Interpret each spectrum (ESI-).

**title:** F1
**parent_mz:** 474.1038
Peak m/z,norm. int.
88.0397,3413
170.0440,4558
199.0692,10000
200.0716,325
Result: Formula candidates: C22H20NO11- 0.52. If right, neutral C22H21NO11, [M-H]-. Assuming C22H20NO11-: main product ions: 170.0440 C7H8NO4-, 88.0397 C3H6NO2-. tR 5.5 min.

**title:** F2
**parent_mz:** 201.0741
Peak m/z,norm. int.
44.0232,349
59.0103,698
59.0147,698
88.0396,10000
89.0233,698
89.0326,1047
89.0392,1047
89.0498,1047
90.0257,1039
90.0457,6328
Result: By mass alone: 89.0233 C3H5O3-, 59.0147 C2H3O2-. The spectrum may be mixed. tR 5.6 min.

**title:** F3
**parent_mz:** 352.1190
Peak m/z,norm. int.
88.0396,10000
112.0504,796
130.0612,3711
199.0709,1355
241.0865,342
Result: By mass alone: 88.0396 C3H6NO2-. Formula candidates: C12H22N3O7S- 0.20. tR 5.6 min.

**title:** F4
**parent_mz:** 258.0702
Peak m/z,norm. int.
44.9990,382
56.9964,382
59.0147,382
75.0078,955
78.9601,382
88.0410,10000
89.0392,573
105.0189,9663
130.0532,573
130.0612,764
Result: By mass alone: 105.0189 C3H5O4-, 88.0410 C3H6NO2-, 75.0078 C2H3O3-. tR 5.6 min.

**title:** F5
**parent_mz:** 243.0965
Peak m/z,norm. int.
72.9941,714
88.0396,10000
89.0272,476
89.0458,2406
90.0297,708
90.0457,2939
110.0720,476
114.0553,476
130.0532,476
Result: By mass alone: 88.0396 C3H6NO2-, 72.9941 C2HO3-. Formula candidates: C10H15N2O5- 0.11. tR 5.6 min.

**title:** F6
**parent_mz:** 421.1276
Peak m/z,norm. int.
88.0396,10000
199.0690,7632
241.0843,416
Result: By mass alone: 88.0396 C3H6NO2-. Formula candidates: C16H25N2O9S- 0.43. tR 5.6 min.

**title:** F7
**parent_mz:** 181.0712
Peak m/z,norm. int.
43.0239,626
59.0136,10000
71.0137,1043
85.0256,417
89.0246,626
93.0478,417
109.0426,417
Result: [M-H]- of C6H14O6; probably Mannitol, OCC(O)C(O)C(O)C(O)CO or a near isomer. Estimated probability 0.75. tR 5.6 min.
Chance of each structure for C6H14O6 [M-H]-: Mannitol, OCC(O)C(O)C(O)C(O)CO: 0.75; 2-(hydroxymethyl)pentane-1,2,3,4,5-pentol, OCC(O)C(O)C(O)(CO)CO: 0.04; hexane-1,2,3,4,5,5-hexol, CC(O)(O)C(O)C(O)C(O)CO: 0.03; none of these: 0.18
Fragment ions: m/z 59.0136 C2H3O2-; m/z 71.0137 C3H3O2-; m/z 89.0246 C3H5O3- (C3H8O3 lost)

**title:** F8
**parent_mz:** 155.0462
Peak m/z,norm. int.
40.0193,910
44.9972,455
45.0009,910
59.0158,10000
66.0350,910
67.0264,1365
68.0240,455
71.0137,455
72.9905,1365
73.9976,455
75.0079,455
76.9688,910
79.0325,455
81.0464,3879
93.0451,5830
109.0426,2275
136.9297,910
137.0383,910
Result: Ion formula C6H7N2O3-; adduct and structure open. tR 5.6 min.

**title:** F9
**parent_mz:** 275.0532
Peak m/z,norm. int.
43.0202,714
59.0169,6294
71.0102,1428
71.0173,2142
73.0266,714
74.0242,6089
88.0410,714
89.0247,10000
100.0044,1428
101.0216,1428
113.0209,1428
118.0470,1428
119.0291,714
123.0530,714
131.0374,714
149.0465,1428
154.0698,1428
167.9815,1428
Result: Ion formula C8H16ClO8-; adduct and structure open. Another ion of the same compound would help confirm this. Much of the strong signal is not assigned to this ion. tR 5.7 min.

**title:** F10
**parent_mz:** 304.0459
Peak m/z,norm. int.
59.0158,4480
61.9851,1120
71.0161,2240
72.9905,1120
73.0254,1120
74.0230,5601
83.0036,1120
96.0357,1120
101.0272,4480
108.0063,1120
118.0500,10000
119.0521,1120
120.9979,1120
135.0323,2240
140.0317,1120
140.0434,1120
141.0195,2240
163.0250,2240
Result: Neutral losses: C2H8NO4P to 163.0250. By mass alone: 118.0500 C4H8NO3-, 74.0230 C2H4NO2-. tR 5.7 min.

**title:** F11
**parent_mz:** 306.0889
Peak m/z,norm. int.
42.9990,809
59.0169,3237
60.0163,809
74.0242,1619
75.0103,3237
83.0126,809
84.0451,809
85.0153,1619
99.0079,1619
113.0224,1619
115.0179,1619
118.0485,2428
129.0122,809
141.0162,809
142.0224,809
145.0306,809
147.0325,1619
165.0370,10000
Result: By mass alone: 84.0451 C4H6NO-, 74.0242 C2H4NO2-. tR 5.7 min.

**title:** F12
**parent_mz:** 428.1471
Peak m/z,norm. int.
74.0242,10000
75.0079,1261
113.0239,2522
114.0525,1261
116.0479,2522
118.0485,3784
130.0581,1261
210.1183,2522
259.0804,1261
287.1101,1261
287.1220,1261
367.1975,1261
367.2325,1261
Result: By mass alone: 113.0239 C5H5O3-, 75.0079 C2H3O3-, 74.0242 C2H4NO2-. The spectrum may be mixed. tR 5.7 min.

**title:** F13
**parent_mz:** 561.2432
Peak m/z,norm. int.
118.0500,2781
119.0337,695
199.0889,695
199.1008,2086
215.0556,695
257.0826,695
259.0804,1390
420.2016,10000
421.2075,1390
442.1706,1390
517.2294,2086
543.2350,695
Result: By mass alone: 118.0500 C4H8NO3-. Formula candidates: C28H37N2O10- 0.17. tR 5.7 min.

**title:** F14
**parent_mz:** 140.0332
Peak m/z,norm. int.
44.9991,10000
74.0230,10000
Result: [M+Na-2H]- of C4H9NO3; best candidate, uncertain: threonine, CC(O)C(N)C(=O)O. Another ion of the same compound would help confirm this. Estimated probability 0.60. tR 5.7 min.
Fragment ions: m/z 44.9991 CHO2- (C3H6NNaO lost); m/z 74.0230 C2H4NO2- (C2H3NaO lost)

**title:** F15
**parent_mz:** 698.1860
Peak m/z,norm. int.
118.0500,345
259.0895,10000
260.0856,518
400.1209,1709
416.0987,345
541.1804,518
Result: Formula candidates: C30H37NO16P- 0.18. tR 5.7 min.

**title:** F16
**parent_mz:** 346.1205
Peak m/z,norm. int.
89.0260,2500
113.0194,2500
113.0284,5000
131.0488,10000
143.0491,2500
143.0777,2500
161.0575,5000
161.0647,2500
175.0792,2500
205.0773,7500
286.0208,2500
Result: Formula candidates: C15H19F3N3OS- 0.46. tR 5.7 min.

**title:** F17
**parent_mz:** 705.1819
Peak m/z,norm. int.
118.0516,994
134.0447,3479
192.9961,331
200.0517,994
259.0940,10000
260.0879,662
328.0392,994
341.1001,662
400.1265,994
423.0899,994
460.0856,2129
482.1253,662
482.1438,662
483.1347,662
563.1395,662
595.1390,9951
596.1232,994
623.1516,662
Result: Formula candidates: C28H37N2O17S- 0.15. tR 5.7 min.

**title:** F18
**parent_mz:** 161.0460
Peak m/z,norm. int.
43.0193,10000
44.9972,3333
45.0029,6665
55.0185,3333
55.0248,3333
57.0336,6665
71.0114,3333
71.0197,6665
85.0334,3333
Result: C6H9O5-; most likely C6H10O5 as [M-H]-. No structure assigned. Estimated probability 0.80. tR 5.8 min.
Chance of each structure for C6H10O5 [M-H]-: 4-hydroxy-2-methoxycarbonylbutanoic acid, COC(=O)C(CCO)C(=O)O: 0.05; 5,5-dihydroxy-2-(hydroxymethyl)oxan-4-one, O=C1CC(CO)OCC1(O)O: 0.04; 2-hydroxy-5-methoxy-5-oxopentanoic acid, COC(=O)CCC(O)C(=O)O (in silico): 0.03; none of these: 0.88
Fragment ions: m/z 43.0193 C2H3O-; m/z 44.9972 CHO2-; m/z 55.0185 C3H3O-; m/z 57.0336 C3H5O-

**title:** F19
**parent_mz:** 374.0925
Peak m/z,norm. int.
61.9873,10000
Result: Unknown. tR 5.8 min.

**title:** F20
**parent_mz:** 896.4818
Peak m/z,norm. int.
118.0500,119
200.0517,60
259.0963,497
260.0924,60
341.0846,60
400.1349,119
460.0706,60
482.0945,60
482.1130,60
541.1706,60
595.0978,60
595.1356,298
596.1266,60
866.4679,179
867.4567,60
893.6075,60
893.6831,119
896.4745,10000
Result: Neutral losses: CH2O to 866.4679. By mass alone: 118.0500 C4H8NO3-. tR 5.8 min.

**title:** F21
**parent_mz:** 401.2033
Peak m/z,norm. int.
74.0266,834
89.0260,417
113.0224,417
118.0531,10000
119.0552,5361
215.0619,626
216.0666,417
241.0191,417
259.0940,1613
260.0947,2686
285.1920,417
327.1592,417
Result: Tentative composition C17H29N4O7-. Another ion of the same compound would help confirm this. Estimated probability 0.86. tR 5.8 min.
Fragment ions: m/z 216.0666 C12H10NO3-; m/z 259.0940 C10H15N2O6-; m/z 285.1920 C13H25N4O3-

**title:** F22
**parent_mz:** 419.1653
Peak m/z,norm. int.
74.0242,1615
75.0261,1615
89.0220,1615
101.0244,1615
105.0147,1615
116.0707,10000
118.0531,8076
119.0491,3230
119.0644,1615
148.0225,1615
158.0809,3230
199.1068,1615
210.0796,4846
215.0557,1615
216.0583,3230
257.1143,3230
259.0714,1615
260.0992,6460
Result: Neutral losses: C6H10O5 to 257.1143. By mass alone: 116.0707 C5H10NO2-, 101.0244 C4H5O3-, 74.0242 C2H4NO2-. tR 5.8 min.

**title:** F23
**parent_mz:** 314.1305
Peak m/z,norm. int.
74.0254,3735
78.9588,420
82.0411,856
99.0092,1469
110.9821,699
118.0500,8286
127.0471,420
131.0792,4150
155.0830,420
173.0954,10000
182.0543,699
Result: By mass alone: 118.0500 C4H8NO3-, 99.0092 C4H3O3-, 74.0254 C2H4NO2-. tR 5.8 min.

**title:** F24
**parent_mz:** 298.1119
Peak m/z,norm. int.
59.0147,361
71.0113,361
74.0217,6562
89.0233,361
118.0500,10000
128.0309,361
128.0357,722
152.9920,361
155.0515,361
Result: C10H20NO9-; most likely C9H19NO7 as [M+HCOO]-. No structure assigned. Estimated probability 0.72. tR 5.8 min.
Chance of each structure for C9H19NO7 [M+HCOO]-: CC(O)C(N)C(=O)OCC(O)C(O)C(O)CO (in silico): 0.16; none of these: 0.84
Fragment ions: m/z 118.0500 C4H8NO3-; m/z 128.0357 C5H6NO3-

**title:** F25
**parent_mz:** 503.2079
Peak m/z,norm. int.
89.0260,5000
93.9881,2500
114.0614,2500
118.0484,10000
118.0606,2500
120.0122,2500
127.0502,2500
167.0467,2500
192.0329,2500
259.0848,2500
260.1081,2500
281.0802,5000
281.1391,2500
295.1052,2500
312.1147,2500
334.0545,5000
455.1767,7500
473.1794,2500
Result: Formula candidates: C25H29F2N4O5- 0.22. tR 5.8 min.

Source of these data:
Organism: Homo sapiens
Instrument: ABI Sciex 6600 TripleTOF
Sample: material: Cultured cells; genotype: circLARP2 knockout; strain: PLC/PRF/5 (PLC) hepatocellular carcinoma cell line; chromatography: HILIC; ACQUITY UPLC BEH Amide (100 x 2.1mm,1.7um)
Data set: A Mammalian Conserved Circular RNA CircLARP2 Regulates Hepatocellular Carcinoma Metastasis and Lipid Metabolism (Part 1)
